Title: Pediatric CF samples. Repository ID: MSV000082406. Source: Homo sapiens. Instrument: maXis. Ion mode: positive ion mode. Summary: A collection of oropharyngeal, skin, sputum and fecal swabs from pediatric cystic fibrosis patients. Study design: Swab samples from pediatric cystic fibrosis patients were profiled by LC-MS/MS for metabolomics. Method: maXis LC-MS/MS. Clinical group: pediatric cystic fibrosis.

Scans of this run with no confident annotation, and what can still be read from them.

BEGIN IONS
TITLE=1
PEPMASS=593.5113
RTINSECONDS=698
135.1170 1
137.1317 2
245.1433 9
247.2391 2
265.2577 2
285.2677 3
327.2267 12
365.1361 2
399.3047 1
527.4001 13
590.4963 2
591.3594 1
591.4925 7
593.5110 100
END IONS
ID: Ion formula probably C35H70NaO5+. This ion alone may not settle the call.

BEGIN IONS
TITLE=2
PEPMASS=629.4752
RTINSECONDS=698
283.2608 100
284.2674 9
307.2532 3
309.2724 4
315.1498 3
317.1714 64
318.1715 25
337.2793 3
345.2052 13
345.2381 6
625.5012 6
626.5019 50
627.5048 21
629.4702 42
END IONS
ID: Ion formula probably C39H65O6+. This scan alone may not settle the call. Much of the strong signal is not assigned to this ion.

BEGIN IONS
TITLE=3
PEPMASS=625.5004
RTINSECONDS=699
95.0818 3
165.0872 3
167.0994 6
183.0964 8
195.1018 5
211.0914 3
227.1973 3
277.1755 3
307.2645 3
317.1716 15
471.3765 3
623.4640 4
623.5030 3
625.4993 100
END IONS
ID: Ion formula probably C35H70NaO7+. This ion alone may not settle the call.

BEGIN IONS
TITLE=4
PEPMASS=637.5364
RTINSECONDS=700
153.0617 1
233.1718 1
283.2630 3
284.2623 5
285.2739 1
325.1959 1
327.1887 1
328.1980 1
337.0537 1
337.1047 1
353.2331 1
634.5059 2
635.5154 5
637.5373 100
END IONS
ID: Composition C37H74NaO6+; not identified further. This ion alone may not settle the call.

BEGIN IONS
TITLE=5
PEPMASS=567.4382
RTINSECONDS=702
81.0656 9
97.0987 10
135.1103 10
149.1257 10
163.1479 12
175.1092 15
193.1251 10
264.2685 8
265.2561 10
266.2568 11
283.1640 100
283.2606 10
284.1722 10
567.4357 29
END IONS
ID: Ion formula probably C37H59O4+. This scan alone may not settle the call. Much of the strong signal is not assigned to this ion.

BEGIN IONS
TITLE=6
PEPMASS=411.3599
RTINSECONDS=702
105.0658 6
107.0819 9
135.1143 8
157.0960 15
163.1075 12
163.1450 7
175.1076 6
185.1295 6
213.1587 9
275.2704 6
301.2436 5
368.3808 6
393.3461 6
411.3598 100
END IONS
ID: Ion formula probably C29H47O+.

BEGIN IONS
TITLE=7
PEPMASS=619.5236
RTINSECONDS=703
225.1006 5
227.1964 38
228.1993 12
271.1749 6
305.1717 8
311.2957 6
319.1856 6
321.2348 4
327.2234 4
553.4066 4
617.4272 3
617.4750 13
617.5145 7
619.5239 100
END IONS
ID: Ion formula probably C37H72NaO5+. This ion alone may not settle the call.

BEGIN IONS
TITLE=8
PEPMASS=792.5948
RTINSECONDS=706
95.0800 3
117.0859 5
238.1664 3
246.1448 3 C13H21NNaO2+
255.2290 4
309.2775 8 C20H37O2+
339.2877 4
579.4425 3 C31H63O9+
645.4659 4 C37H66NaO7+ (loss of C7H17NO2)
647.4259 3
656.4732 4 C36H66NO9+ (loss of C8H17Na)
657.5050 3
789.5831 3
792.5947 100 precursor
END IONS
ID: Likely the lipid HexCer 38:2;O3 (C44H83NO9, [M+Na]+). This ion alone may not settle the call. Estimated probability 0.70.

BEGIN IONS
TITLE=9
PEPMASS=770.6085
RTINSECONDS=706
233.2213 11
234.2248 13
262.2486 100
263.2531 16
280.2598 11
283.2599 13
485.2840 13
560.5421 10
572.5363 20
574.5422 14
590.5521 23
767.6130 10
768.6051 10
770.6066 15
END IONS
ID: Ion formula probably C44H84NO9+. Much of the strong signal is not assigned to this ion.

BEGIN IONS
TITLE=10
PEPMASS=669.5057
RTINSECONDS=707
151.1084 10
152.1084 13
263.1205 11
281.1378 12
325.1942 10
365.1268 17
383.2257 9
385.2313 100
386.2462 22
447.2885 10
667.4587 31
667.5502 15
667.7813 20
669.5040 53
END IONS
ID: Ion formula probably C42H69O6+. This scan alone may not settle the call. Much of the strong signal is not assigned to this ion.

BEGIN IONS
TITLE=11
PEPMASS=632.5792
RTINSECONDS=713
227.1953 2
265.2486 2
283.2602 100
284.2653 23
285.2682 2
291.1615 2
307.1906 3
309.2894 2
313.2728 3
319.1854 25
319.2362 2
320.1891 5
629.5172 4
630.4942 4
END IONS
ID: Composition C37H78NO6+; not identified further. This scan alone may not settle the call. Much of the strong signal is not assigned to this ion.

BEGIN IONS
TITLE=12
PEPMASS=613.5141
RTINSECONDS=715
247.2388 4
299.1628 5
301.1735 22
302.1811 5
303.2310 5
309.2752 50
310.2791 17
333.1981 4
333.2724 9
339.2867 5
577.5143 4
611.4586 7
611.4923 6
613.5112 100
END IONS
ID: C38H70NaO4+; most likely C38H70O4 as [M+Na]+. No structure assigned.

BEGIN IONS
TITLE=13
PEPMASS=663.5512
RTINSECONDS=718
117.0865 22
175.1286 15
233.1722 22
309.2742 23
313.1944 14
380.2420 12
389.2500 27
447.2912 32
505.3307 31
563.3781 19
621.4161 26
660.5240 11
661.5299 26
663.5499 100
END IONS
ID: Ion formula probably C41H75O6+. This scan alone may not settle the call. Much of the strong signal is not assigned to this ion.

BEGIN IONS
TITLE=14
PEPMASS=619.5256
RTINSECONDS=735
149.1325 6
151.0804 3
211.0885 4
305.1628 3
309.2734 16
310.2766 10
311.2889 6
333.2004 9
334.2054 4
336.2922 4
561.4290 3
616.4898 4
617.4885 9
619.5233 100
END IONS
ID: Low-mass fragments fit 149.1325 C11H17+.

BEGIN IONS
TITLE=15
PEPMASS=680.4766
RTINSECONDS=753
337.1008 14
365.1319 29
366.1364 9
439.1983 11
495.2639 74 C30H40O4P+ (loss of C12H27N)
496.2668 23
551.3256 100 C34H48O4P+ (loss of C8H19N)
552.3289 31
553.3318 7
607.3871 82 C38H56O4P+ (loss of C4H11N)
608.3911 35
609.3942 7
663.4503 54 C42H64O4P+ (loss of NH3)
664.4537 26
END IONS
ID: Likely Tris(2,4-di-tert-butylphenyl)phosphate, CC(C)(C)c1ccc(OP(=O)(Oc2ccc(C(C)(C)C)cc2C(C)(C)C)Oc2ccc(C(C)(C)C)cc2C(C)(C)C)c(C(C)(C)C)c1 (C42H63O4P, [M+NH4]+). Likely class: Organic phosphoric acids and derivatives. Estimated probability 0.74.
Candidates for C42H63O4P [M+NH4]+, with the chance of each: Tris(2,4-di-tert-butylphenyl)phosphate, CC(C)(C)c1ccc(OP(=O)(Oc2ccc(C(C)(C)C)cc2C(C)(C)C)Oc2ccc(C(C)(C)C)cc2C(C)(C)C)c(C(C)(C)C)c1: 0.74 | not listed: 0.26

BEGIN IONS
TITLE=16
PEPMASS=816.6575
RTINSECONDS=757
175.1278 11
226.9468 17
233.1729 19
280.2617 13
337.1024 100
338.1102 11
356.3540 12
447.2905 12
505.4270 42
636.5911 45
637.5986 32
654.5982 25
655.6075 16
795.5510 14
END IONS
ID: Ion formula probably C46H90NO10+. This scan alone may not settle the call.

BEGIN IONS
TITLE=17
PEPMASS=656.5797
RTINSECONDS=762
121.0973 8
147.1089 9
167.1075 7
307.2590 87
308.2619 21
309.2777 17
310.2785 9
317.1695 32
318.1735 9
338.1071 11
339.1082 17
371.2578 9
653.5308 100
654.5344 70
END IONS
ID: Ion formula probably C39H78NO6+. This scan alone may not settle the call. Much of the strong signal is not assigned to this ion.

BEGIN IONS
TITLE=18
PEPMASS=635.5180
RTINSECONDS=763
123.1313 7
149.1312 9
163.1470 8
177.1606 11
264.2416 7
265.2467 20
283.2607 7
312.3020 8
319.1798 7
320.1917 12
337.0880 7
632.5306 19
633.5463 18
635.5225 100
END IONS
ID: Low-mass fragments fit 163.1470 C12H19+, 149.1312 C11H17+.

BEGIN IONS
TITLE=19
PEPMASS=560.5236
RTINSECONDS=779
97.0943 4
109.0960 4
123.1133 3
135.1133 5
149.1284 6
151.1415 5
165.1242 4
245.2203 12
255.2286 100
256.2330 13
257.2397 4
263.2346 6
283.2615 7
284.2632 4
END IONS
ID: Composition C33H70NO5+; not identified further. This scan alone may not settle the call. Much of the strong signal is not assigned to this ion.

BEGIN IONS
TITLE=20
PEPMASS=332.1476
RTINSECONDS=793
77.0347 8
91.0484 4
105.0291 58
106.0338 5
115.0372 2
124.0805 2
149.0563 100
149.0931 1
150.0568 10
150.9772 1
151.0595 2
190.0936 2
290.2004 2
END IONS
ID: Composition C18H22NO5+; not identified further. This scan alone may not settle the call. Much of the strong signal is not assigned to this ion.

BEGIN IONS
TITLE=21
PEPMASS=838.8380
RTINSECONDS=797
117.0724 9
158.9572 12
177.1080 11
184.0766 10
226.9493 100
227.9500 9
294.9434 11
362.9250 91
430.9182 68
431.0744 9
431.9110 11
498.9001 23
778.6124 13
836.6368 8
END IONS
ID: Probably not a sample metabolite as such: salt cluster ion, C12H8O20F6Na11+. This scan alone may not settle the call. Estimated probability 0.91.

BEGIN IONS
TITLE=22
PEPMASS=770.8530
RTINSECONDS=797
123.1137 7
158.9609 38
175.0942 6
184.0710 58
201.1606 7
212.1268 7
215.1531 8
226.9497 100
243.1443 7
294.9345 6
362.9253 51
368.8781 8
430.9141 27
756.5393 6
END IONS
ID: Probably not a sample metabolite as such: salt cluster ion, C11H7O18F6Na10+. This scan alone may not settle the call. Estimated probability 0.86.

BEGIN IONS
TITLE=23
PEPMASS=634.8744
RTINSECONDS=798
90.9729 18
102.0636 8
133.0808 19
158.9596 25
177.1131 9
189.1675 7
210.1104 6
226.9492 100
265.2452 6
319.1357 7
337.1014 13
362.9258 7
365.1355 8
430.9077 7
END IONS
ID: Reads as inorganic or metal-containing ion. This scan alone may not settle the call. Estimated probability 0.78.

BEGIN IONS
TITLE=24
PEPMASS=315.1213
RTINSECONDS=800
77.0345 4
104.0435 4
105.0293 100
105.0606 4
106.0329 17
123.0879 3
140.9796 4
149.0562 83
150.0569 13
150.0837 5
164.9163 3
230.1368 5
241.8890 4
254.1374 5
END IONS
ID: Composition C18H19O5+; not identified further. This scan alone may not settle the call. Much of the strong signal is not assigned to this ion.

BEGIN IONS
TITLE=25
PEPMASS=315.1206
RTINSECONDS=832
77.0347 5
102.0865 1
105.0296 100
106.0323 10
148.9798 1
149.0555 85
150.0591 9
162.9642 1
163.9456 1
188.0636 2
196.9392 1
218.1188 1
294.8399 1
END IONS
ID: Ion formula probably C18H19O5+. This scan alone may not settle the call. Much of the strong signal is not assigned to this ion.
